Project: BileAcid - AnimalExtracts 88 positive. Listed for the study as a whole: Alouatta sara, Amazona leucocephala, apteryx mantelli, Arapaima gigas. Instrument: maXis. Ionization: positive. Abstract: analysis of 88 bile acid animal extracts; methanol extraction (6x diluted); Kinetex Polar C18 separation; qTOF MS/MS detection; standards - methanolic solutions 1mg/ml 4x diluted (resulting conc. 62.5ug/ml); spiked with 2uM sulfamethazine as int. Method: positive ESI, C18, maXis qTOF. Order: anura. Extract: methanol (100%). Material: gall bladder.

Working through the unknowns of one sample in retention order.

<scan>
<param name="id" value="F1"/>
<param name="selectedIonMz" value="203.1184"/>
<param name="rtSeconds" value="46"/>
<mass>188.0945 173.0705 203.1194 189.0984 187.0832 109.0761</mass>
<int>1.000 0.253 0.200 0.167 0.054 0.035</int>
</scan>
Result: C12H15N2O+; most likely C12H14N2O as [M+H]+. No structure assigned.
Annotated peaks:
- m/z 203.1194 precursor
- m/z 188.0945 C11H12N2O+•
- m/z 173.0705 C10H9N2O+ (loss of C2H6)

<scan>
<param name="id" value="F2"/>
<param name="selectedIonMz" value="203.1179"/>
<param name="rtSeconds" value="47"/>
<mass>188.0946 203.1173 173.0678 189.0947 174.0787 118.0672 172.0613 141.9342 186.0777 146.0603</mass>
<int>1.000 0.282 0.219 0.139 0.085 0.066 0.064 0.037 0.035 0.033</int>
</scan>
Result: C12H15N2O+; most likely C12H14N2O as [M+H]+. No structure assigned.
Annotated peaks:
- m/z 203.1173 precursor
- m/z 188.0946 C11H12N2O+•

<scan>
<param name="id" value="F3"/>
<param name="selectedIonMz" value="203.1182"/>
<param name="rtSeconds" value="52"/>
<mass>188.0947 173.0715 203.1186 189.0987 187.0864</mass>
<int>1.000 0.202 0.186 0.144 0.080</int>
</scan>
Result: C12H15N2O+; most likely C12H14N2O as [M+H]+. No structure assigned.
Annotated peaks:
- m/z 203.1186 precursor
- m/z 188.0947 C11H12N2O+•
- m/z 187.0864 C11H11N2O+ (loss of CH4)
- m/z 173.0715 C10H9N2O+ (loss of C2H6)

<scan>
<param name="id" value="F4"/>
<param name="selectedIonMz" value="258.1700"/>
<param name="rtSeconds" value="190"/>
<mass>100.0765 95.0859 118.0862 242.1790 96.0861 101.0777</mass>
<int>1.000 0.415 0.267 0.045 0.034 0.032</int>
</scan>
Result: Best ion formula, uncertain: C13H24NO4+.
Annotated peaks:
- m/z 118.0862 C5H12NO2+ (loss of C8H12O2)
- m/z 100.0765 C5H10NO+ (loss of C8H14O3)
- m/z 95.0859 C7H11+ (loss of C6H13NO4)

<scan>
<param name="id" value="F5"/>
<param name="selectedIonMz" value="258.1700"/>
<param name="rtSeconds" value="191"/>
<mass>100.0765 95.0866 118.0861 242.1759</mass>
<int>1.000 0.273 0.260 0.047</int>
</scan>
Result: Best ion formula, uncertain: C13H24NO4+.
Annotated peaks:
- m/z 118.0861 C5H12NO2+ (loss of C8H12O2)
- m/z 100.0765 C5H10NO+ (loss of C8H14O3)

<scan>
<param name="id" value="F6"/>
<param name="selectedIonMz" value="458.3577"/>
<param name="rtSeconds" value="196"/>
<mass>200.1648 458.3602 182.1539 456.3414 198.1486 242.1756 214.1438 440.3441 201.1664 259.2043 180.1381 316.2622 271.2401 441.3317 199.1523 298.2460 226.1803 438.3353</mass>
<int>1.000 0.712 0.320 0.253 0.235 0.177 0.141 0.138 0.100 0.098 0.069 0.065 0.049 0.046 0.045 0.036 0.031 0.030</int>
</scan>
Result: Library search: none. Tentative formulas, best first: C24H48N3O5+ (61% of fragment height). Top candidate: [M+H]+ of C24H47N3O5. If C24H48N3O5+: peaks explained: 441.3317 C24H45N2O5+, 316.2622 C21H34NO+, 242.1756 C13H24NO3+, 214.1438 C11H20NO3+, 200.1648 C11H22NO2+, 198.1486 C11H20NO2+, 182.1539 C11H20NO+, 180.1381 C11H18NO+.

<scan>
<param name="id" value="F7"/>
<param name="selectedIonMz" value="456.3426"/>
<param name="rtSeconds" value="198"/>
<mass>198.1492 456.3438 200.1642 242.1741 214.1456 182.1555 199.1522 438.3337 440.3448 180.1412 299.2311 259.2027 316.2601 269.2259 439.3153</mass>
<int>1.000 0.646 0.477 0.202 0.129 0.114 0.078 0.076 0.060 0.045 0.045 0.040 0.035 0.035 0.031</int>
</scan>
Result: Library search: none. Tentative formulas, best first: C24H46N3O5+ (52% of fragment height). Top candidate: [M+H]+ of C24H45N3O5. If C24H46N3O5+: peaks explained: 242.1741 C13H24NO3+, 200.1642 C11H22NO2+, 198.1492 C11H20NO2+.

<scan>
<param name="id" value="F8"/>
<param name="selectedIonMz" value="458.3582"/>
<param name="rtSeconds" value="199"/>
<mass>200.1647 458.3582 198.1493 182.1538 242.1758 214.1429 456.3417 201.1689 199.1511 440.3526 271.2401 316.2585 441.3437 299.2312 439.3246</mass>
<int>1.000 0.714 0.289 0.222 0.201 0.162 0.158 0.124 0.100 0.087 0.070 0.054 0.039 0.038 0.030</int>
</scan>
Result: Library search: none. Tentative formulas, best first: C24H48N3O5+ (57% of fragment height).

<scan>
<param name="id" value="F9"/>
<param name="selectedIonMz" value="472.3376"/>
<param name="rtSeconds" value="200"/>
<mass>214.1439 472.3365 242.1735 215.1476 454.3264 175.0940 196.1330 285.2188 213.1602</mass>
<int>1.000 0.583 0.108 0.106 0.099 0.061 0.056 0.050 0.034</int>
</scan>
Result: C24H46N3O6+; most likely C24H45N3O6 as [M+H]+. No structure assigned.
Annotated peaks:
- m/z 472.3365 precursor
- m/z 454.3264 C24H44N3O5+ (loss of H2O)
- m/z 214.1439 C11H20NO3+
- m/z 196.1330 C11H18NO2+

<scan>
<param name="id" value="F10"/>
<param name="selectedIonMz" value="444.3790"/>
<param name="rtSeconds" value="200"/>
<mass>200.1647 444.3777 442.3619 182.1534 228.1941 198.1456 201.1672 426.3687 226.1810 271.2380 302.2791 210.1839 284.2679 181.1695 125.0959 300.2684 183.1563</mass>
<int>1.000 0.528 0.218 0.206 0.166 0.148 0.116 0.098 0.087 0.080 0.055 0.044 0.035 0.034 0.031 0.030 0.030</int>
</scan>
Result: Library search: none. Tentative formulas, best first: C24H50N3O4+ (56% of fragment height). Top candidate: [M+H]+ of C24H49N3O4. If C24H50N3O4+: fragment formulas: 426.3687 C24H48N3O3+, 302.2791 C16H36N3O2+, 271.2380 C15H31N2O2+, 200.1647 C11H22NO2+, 182.1534 C11H20NO+.

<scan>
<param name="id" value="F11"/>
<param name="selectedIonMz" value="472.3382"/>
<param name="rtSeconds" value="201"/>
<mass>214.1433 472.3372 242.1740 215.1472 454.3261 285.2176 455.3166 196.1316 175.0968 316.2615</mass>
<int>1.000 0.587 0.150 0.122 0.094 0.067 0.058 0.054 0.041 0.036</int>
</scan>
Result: C24H46N3O6+; most likely C24H45N3O6 as [M+H]+. No structure assigned.
Annotated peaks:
- m/z 472.3372 precursor
- m/z 454.3261 C24H44N3O5+ (loss of H2O)
- m/z 285.2176 C15H29N2O3+ (loss of C9H17NO3)
- m/z 242.1740 C13H24NO3+
- m/z 214.1433 C11H20NO3+
- m/z 175.0968 C8H15O4+

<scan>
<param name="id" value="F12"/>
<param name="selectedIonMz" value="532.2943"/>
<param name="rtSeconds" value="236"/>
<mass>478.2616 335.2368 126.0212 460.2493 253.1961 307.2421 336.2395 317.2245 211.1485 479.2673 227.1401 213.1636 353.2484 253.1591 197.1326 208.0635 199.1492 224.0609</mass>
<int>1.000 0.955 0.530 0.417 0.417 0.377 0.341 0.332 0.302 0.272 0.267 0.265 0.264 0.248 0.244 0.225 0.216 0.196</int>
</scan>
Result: C26H46NO8S+; most likely C26H45NO8S as [M+H]+. No structure assigned.
Chance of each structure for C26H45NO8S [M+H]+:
- CC(CC(O)C(=O)NCCS(=O)(=O)O)C1CCC2C3C(O)CC4CC(O)CCC4(C)C3CC(O)C12C (45%)
- CC(CC(O)C(=O)NCCS(=O)(=O)O)C1CC(O)C2C3C(O)CC4CC(O)CCC4(C)C3CCC12C (7%)
- not listed (48%)
Annotated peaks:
- m/z 478.2616 C26H40NO5S+ (loss of 3 H2O)
- m/z 460.2493 C26H38NO4S+ (loss of H8O4)
- m/z 335.2368 C24H31O+ (loss of C2H15NO7S)
- m/z 307.2421 C23H31+
- m/z 253.1591 C18H21O+
- m/z 213.1636 C16H21+
- m/z 211.1485 C16H19+
- m/z 208.0635 C7H14NO4S+
- m/z 197.1326 C15H17+
- m/z 126.0212 C2H8NO3S+

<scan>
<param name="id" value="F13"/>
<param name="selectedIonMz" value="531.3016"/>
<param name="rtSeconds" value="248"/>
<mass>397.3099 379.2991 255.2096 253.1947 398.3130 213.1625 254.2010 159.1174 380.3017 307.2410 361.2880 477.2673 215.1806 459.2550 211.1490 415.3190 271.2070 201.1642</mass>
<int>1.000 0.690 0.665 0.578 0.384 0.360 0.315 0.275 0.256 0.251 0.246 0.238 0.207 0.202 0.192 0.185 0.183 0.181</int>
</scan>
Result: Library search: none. No confident formula.

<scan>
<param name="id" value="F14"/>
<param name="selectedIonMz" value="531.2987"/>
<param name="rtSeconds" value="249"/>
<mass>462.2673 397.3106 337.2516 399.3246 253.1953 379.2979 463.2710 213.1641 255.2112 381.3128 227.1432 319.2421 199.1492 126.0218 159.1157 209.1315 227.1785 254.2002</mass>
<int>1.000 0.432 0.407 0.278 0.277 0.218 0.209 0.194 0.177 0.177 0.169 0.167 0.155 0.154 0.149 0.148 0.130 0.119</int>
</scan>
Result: Best ion formula, uncertain: C27H47O8S+. A better scan would help confirm this.

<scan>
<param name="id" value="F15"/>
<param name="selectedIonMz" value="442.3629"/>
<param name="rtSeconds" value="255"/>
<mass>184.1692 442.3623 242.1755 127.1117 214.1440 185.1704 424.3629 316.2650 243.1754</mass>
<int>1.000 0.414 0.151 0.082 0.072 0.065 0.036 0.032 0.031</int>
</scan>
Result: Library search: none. Tentative formulas, best first: C24H48N3O4+ (64% of fragment height). By mass alone: 127.1117 C8H15O+.

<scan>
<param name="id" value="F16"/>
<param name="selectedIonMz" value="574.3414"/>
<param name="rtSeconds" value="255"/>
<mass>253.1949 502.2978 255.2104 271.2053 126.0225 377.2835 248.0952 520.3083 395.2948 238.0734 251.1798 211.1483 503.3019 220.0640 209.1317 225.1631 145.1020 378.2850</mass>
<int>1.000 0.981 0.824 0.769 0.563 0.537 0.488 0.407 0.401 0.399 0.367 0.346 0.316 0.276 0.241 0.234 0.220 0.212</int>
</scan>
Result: Likely CC(CCC(O)C(C)C(=O)NCCS(=O)(=O)O)C1CCC2C3C(O)CC4CC(O)CCC4(C)C3CC(O)C12C or a close isomer (C29H51NO8S, [M+H]+).
Annotated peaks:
- m/z 520.3083 C29H46NO5S+ (loss of 3 H2O)
- m/z 502.2978 C29H44NO4S+ (loss of H8O4)
- m/z 395.2948 C27H39O2+ (loss of C2H13NO6S)
- m/z 377.2835 C27H37O+ (loss of C2H15NO7S)
- m/z 271.2053 C19H27O+
- m/z 255.2104 C19H27+
- m/z 253.1949 C19H25+
- m/z 251.1798 C19H23+
- m/z 248.0952 C10H18NO4S+
- m/z 238.0734 C8H16NO5S+
- m/z 225.1631 C17H21+
- m/z 220.0640 C8H14NO4S+
- m/z 211.1483 C16H19+
- m/z 209.1317 C16H17+
- m/z 126.0225 C2H8NO3S+

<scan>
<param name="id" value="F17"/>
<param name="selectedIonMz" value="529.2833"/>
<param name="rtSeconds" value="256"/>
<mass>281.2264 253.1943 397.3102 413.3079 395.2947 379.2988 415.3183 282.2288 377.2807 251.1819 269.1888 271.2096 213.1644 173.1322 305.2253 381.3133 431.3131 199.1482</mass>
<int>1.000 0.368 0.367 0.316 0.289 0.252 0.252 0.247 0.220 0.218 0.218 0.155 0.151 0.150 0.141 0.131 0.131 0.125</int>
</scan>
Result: Best ion formula, uncertain: C27H45O8S+. Class: Steroids and steroid derivatives.
Annotated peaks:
- m/z 413.3079 C24H45O3S+ (loss of C3O5)
- m/z 281.2264 C21H29+
- m/z 271.2096 C16H31OS+
- m/z 269.1888 C19H25O+
- m/z 253.1943 C19H25+
- m/z 251.1819 C16H27S+
- m/z 213.1644 C16H21+
- m/z 199.1482 C15H19+
- m/z 173.1322 C13H17+

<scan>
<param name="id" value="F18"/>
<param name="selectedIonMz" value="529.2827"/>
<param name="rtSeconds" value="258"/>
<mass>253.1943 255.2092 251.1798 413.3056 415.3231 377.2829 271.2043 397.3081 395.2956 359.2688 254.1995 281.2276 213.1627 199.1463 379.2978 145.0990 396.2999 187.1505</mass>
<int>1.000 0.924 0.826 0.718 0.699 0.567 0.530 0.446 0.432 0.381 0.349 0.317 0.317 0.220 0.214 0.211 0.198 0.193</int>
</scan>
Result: Composition C27H45O8S+; not identified further.

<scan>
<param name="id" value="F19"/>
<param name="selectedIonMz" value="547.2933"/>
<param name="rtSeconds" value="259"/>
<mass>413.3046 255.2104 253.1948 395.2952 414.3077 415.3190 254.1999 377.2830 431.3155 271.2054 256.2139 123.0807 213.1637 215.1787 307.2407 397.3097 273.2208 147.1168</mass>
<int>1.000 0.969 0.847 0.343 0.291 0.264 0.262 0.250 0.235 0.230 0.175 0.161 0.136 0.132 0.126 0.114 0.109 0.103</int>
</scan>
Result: C27H47O9S+; most likely C27H46O9S as [M+H]+. No structure assigned.

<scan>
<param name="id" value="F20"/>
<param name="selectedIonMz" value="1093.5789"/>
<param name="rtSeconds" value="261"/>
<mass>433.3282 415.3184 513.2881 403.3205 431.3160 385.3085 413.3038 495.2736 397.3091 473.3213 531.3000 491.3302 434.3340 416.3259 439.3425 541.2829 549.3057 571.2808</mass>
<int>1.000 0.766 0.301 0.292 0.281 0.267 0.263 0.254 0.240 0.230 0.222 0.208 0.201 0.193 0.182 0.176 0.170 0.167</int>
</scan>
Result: Best ion formula, uncertain: C53H89O23+.

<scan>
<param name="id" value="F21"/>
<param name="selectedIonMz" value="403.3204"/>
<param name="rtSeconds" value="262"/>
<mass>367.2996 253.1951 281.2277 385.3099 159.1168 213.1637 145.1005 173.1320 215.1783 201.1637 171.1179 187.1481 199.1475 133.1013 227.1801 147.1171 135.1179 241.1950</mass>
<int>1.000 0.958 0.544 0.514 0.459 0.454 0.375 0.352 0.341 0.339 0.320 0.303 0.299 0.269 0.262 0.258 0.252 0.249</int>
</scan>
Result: Composition C26H43O3+; not identified further. Class: Steroids and steroid derivatives. A better scan would help confirm this.
Annotated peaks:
- m/z 385.3099 C26H41O2+ (loss of H2O)
- m/z 367.2996 C26H39O+ (loss of 2 H2O)
- m/z 241.1950 C18H25+ (loss of C8H18O3)
- m/z 215.1783 C16H23+ (loss of C10H20O3)
- m/z 213.1637 C16H21+ (loss of C10H22O3)
- m/z 201.1637 C15H21+
- m/z 199.1475 C15H19+
- m/z 187.1481 C14H19+
- m/z 173.1320 C13H17+
- m/z 159.1168 C12H15+
- m/z 147.1171 C11H15+
- m/z 145.1005 C11H13+
- m/z 133.1013 C10H13+

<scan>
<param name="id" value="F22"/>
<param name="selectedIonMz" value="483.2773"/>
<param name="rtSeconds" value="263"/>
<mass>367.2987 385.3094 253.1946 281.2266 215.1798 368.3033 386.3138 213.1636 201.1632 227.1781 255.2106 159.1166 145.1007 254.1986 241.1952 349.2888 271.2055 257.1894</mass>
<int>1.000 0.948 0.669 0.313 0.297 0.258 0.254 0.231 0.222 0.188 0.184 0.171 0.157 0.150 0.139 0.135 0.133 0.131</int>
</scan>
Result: Composition C26H43O6S+; not identified further.
Annotated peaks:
- m/z 385.3094 C26H41O2+ (loss of H2O4S)
- m/z 281.2266 C21H29+
- m/z 271.2055 C19H27O+
- m/z 257.1894 C18H25O+
- m/z 255.2106 C19H27+
- m/z 253.1946 C19H25+
- m/z 241.1952 C18H25+
- m/z 227.1781 C17H23+
- m/z 215.1798 C16H23+
- m/z 213.1636 C16H21+
- m/z 201.1632 C15H21+
- m/z 159.1166 C12H15+
- m/z 145.1007 C11H13+

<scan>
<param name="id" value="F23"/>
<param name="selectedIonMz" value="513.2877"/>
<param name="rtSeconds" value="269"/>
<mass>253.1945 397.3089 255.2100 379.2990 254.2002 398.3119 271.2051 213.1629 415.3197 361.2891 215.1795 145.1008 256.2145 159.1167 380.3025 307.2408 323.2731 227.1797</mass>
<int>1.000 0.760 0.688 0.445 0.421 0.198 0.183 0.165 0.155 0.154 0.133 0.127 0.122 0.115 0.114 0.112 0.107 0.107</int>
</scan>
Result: Best ion formula, uncertain: C27H45O7S+. Class: Steroids and steroid derivatives.
Annotated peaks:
- m/z 415.3197 C27H43O3+ (loss of H2O4S)
- m/z 323.2731 C24H35+ (loss of C3H10O7S)
- m/z 271.2051 C19H27O+
- m/z 255.2100 C19H27+
- m/z 253.1945 C19H25+
- m/z 227.1797 C17H23+
- m/z 215.1795 C16H23+
- m/z 213.1629 C16H21+
- m/z 159.1167 C12H15+
- m/z 145.1008 C11H13+

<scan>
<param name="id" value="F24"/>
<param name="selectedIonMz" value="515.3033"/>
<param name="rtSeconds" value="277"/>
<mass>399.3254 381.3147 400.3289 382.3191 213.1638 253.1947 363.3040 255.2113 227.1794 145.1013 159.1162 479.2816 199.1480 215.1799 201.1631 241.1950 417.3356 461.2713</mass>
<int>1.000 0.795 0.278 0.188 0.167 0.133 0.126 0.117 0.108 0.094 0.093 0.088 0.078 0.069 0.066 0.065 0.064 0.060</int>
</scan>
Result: Composition C27H47O7S+; not identified further.

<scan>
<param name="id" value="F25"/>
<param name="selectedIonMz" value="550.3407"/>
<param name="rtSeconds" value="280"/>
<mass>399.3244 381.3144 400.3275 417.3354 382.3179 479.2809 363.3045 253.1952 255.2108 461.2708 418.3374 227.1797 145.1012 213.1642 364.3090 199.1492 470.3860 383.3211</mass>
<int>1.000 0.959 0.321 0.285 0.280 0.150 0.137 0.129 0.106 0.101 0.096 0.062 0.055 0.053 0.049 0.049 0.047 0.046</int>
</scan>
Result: Composition C27H52NO8S+; not identified further. Another ion of the same compound would help confirm this.
